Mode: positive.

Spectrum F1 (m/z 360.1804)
103.038:26 [C4H7O3+] 155.074:9 156.081:18 [C11H10N+] 167.073:13 [C12H9N+•] 168.081:18 [C12H10N+] 180.083:12 182.093:9 [C10H14O3+•] 214.086:14 [C13H12NO2+] 258.149:19 [C16H20NO2+] 270.149:55 [C17H20NO2+ (C3H6O3 lost)] 282.151:23 283.151:9 300.161:71 301.160:11 314.175:14 [C19H24NO3+ (CH2O2 lost)] 324.164:9 342.174:17 360.182:100 [precursor]
Result: Ion C20H26NO5+, likely [M+H]+ of C20H25NO5; structure open. (p = 0.85). Eluted at 3.2 min.

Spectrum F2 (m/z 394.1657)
103.040:23 [C4H7O3+] 155.069:25 [C8H11O3+] 156.078:24 165.073:17 168.076:25 186.088:18 214.084:19 [C10H14O5+•] 230.110:21 292.129:30 [C16H20O5+•] 304.133:100 [C20H18NO2+ (C3H6O3 lost)] 305.136:17 316.109:19 [C21H16O3+•] 316.133:49 [C21H18NO2+ (C2H6O3 lost)] 334.144:73 [C21H20NO3+ (C2H4O2 lost)] 348.158:29 [C22H22NO3+ (CH2O2 lost)] 358.130:16 376.159:22 394.163:63 [precursor]
Result: Best ion formula, uncertain: C23H24NO5+. (p = 0.61). Eluted at 3.2 min.

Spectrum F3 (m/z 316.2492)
85.027:65 [C4H5O2+] 86.096:13 [C5H12N+] 116.073:8 121.992:6 130.056:7 132.102:9 [C6H14NO2+] 144.105:7 155.046:6 157.012:7 166.050:6 194.113:7 257.168:14 258.174:7 268.139:10 286.105:6 314.131:6 314.202:10 316.250:100 [precursor]
Result: Best ion formula, uncertain: C17H34NO4+. Likely class: Fatty Acyls. (p = 0.87). Eluted at 3.2 min.

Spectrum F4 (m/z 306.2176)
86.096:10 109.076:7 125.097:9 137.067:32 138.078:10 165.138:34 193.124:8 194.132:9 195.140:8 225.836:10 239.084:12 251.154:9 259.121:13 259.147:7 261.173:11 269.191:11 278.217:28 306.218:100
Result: Small ions: 125.097 C8H13O+, 109.076 C6H9N2+, 86.096 C5H12N+. No confident formula. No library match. Eluted at 3.2 min.

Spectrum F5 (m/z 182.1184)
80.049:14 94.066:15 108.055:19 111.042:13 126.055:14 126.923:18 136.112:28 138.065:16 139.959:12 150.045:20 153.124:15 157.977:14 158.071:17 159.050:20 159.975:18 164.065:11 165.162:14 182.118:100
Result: Ion C10H16NO2+, likely [M+H]+ of C10H15NO2; structure open. Eluted at 3.3 min.

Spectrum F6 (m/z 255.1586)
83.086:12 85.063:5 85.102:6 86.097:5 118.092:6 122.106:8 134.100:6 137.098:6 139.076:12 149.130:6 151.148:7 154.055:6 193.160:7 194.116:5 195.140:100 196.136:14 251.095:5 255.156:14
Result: Composition C12H24NaO4+; not identified further. A better scan would help confirm this. Some main peaks are unassigned, so the spectrum may be mixed. Eluted at 3.4 min.

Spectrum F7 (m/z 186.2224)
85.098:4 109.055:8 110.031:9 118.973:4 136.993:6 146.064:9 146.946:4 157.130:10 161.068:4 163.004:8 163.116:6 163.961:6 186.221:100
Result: Best ion formula, uncertain: C12H28N+. A better scan would help confirm this. Eluted at 3.4 min.

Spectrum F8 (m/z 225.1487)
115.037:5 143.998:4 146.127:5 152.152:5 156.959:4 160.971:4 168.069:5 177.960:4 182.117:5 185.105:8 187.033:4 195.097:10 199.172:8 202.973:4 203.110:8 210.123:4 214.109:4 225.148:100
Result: Small ions: 146.127 C6H16N3O+. No confident formula. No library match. Eluted at 3.4 min.

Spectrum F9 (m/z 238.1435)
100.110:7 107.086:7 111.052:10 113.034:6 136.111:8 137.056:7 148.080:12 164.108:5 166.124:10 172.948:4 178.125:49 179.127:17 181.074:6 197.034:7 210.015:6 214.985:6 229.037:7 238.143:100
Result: Composition C13H20NO3+; not identified further. A better scan would help confirm this. Eluted at 3.4 min.

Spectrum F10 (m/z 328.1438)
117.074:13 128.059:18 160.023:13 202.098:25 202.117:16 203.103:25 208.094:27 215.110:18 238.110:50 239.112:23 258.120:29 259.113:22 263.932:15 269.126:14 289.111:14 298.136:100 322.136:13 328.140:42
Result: No confident formula. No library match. Eluted at 3.4 min.

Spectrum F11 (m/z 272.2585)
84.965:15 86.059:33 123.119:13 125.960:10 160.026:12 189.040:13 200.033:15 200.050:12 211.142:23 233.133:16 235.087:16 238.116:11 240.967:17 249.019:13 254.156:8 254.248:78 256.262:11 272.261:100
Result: Precursor loses H2O to 254.248. Ranked ion formulas (unconfirmed): C16H34NO2+ (score 0.60, explains 23%). Top candidate: [M+H]+ of C16H33NO2. If C16H34NO2+: assigned ions: 254.248 C16H32NO+, 86.059 C4H8NO+. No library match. Eluted at 3.5 min.

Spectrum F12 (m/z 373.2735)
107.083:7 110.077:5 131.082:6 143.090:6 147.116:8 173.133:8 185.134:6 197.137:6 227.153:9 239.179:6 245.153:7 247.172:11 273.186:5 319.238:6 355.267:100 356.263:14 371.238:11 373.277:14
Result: Best ion formula, uncertain: C24H37O3+. Eluted at 3.5 min.

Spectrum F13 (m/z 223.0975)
121.029:13 [C7H5O2+] 136.038:7 136.927:6 149.023:100 [C8H5O3+ (C4H10O lost)] 150.026:8 153.029:7 160.028:7 164.089:8 165.005:8 167.032:14 [C8H7O4+ (C4H8 lost)] 177.056:50 177.091:7 [C11H13O2+ (CH2O2 lost)] 178.055:9 181.077:8 188.994:6 203.049:6 204.080:7 209.035:6
Result: Likely Diethyl phthalate, CCOC(=O)c1ccccc1C(=O)OCC (C12H14O4, [M+H]+). A better scan would help confirm this. (p = 0.79). Eluted at 3.5 min.
Ranked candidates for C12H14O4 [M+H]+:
- Diethyl phthalate, CCOC(=O)c1ccccc1C(=O)OCC: 79%
- other: 21%

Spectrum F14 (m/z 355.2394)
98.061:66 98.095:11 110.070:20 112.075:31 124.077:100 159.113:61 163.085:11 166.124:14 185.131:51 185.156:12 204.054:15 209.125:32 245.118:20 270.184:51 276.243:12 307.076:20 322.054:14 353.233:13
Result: Best ion formula, uncertain: C22H31N2O2+. A better scan would help confirm this. Eluted at 3.6 min.

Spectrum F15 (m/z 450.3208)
76.038:12 [C2H6NO2+] 95.081:13 104.995:14 135.114:16 137.081:12 [C5H13O4+] 145.093:12 159.124:31 163.160:11 197.017:12 223.078:11 252.162:23 304.196:14 311.279:12 313.203:12 318.133:12 339.267:23 [C24H35O+] 414.301:100 [C26H40NO3+ (2 H2O lost)] 415.308:31 [C26H41NO3+•]
Result: Ion C26H44NO5+, likely [M+H]+ of C26H43NO5; structure open. Likely class: Steroids and steroid derivatives. (p = 0.73). Eluted at 3.6 min.
Ranked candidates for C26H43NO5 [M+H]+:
- glycodeoxycholic acid, CC(CCC(=O)NCC(=O)O)C1CCC2C3CCC4CC(O)CCC4(C)C3CC(O)C12C: 30%
- Glycohyodeoxycholic acid, CC(CCC(=O)NCC(=O)O)C1CCC2C3CC(O)C4CC(O)CCC4(C)C3CCC12C: 3%
- other: 67%

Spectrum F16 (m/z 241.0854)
83.056:5 84.959:4 119.087:11 147.979:6 152.046:6 153.063:8 154.060:5 159.990:10 171.026:12 175.104:9 176.037:9 181.086:10 204.017:4 206.994:8 209.059:100 [C14H9O2+ (CH4O lost)] 210.062:26 217.132:9 226.091:10
Result: Best ion formula, uncertain: C15H13O3+. (p = 0.70). Eluted at 3.6 min.
Ranked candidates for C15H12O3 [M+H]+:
- Methyl 2-benzoylbenzoate, COC(=O)c1ccccc1C(=O)c1ccccc1: 38%
- other: 62%

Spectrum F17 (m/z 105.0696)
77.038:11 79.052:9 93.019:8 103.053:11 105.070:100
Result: Composition C8H9+; not identified further. A better scan would help confirm this. Eluted at 3.6 min.

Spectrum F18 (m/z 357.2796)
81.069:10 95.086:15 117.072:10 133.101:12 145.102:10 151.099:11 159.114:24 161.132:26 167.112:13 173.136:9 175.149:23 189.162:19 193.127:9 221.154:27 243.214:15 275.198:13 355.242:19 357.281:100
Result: Composition C24H37O2+; not identified further. Eluted at 3.6 min.

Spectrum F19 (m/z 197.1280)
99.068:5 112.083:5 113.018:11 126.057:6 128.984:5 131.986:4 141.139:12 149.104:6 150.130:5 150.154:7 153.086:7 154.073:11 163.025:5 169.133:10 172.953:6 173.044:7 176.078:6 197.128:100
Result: Best ion formula, uncertain: C10H17N2O2+. Eluted at 3.7 min.

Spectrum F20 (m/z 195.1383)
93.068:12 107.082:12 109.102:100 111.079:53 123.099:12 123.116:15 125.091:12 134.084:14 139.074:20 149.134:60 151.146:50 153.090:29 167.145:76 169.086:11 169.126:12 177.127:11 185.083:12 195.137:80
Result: Ion C12H19O2+, likely [M+H]+ of C12H18O2; structure open. Eluted at 3.7 min.

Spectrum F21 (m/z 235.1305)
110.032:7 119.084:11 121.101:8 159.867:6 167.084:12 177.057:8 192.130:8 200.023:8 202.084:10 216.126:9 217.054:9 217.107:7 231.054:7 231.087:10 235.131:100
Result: Composition C12H20NaO3+; not identified further. This ion alone may not settle the call. Eluted at 3.7 min.

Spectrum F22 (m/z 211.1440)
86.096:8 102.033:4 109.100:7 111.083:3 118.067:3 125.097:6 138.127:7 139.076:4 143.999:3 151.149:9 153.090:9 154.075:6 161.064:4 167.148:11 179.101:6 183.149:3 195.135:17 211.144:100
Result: Best ion formula, uncertain: C11H19N2O2+. Eluted at 3.7 min.

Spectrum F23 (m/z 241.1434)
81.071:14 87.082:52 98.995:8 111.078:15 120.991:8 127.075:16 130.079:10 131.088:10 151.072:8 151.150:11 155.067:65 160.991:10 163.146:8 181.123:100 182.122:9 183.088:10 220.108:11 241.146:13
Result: Best ion formula, uncertain: C13H21O4+. A better scan would help confirm this. Eluted at 3.7 min.

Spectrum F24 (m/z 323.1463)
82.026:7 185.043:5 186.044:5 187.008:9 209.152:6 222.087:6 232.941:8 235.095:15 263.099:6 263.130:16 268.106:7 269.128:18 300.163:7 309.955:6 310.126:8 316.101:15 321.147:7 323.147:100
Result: Best ion formula, uncertain: C15H24NaO6+. This ion alone may not settle the call. Eluted at 3.7 min.

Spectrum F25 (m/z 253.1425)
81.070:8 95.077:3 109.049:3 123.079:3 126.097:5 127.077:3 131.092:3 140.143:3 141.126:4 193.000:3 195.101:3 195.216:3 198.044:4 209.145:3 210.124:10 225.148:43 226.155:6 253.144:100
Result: Precursor loses CO to 225.148. Small ions: 81.070 C6H9+. Ranked ion formulas (unconfirmed): C14H21O4+ (score 0.48, explains 45%). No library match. Eluted at 3.8 min.

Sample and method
Species named by the depositors: Homo sapiens
MS platform: maXis
Material: culture supernatant
Medium: reinforced clostridial medium
Extract: SPE, 100% methanol elution
Strain: Propionibacterium acnes HL013PA2
Setting: anaerobic
Method: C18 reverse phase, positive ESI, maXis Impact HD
Study: HMP cultures full set
